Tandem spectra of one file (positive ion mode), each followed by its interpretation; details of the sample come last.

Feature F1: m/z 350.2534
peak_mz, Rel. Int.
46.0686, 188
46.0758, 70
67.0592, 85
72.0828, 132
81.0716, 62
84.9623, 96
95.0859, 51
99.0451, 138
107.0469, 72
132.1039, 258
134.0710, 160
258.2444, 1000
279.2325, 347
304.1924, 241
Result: Fragments with one fitting formula: 99.0451 C5H7O2+, 95.0859 C7H11+. Elutes at 295 s.

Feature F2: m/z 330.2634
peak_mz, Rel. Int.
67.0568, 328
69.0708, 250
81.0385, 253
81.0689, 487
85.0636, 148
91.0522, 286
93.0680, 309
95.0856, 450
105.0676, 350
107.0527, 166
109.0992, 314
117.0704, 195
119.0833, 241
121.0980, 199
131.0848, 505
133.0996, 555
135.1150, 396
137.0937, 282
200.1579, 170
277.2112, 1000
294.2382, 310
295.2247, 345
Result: Assigned ions: 131.0848 C10H11+, 95.0856 C7H11+, 81.0689 C6H9+. The ion is C18H36NO4+. Much of the strong signal is not assigned to this ion. Elutes at 306 s.

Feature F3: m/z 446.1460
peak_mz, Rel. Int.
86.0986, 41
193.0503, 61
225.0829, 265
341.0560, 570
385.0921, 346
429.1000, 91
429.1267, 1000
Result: Ion formula probably C22H24NO9+. This scan alone may not settle the call. Elutes at 308 s.

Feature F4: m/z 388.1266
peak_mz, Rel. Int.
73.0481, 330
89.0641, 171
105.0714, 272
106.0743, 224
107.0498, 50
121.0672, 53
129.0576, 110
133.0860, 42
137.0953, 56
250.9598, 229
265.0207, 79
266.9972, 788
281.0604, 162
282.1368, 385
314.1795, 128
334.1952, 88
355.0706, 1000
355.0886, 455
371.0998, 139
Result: Mass differences fit NH3 to 371.0998. Fragments with one fitting formula: 105.0714 C8H9+. Elutes at 296 s.

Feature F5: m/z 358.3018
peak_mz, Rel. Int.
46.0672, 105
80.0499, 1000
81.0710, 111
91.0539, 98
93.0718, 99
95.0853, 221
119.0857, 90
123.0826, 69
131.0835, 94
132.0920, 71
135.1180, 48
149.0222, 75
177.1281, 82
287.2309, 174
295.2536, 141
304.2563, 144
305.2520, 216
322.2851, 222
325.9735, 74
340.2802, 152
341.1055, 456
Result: Fragments with one fitting formula: 119.0857 C9H11+, 81.0710 C6H9+, 80.0499 C5H6N+. Elutes at 306 s.

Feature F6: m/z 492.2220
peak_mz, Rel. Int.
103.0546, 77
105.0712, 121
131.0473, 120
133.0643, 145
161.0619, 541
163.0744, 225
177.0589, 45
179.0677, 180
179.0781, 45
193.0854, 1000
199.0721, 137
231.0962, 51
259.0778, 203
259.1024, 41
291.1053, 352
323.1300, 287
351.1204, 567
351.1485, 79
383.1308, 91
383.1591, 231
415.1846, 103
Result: The ion is C25H34NO9+. Another ion of the same compound would help confirm this. Elutes at 300 s.

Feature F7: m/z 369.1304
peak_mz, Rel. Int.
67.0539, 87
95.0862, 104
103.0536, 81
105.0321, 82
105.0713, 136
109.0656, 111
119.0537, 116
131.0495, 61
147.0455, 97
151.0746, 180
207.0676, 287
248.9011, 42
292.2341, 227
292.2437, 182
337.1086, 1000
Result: Fragments with one fitting formula: 105.0713 C8H9+, 95.0862 C7H11+, 67.0539 C5H7+. Elutes at 299 s.

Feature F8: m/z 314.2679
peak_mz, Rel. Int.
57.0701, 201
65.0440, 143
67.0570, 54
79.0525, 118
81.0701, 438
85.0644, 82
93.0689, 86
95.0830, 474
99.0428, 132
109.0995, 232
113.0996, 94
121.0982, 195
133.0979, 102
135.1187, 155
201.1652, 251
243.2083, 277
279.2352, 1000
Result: The ion is C18H36NO3+. This scan alone may not settle the call. Elutes at 301 s.

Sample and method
Source given for the study: unidentified soil organisms
Mass spectrometer: TripleTOF 5600
Study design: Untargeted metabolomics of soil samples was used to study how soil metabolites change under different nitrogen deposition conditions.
Method: positive mode, TripleTOF 5600
Material: soil
Dataset: Nitrogen deposition soil samples
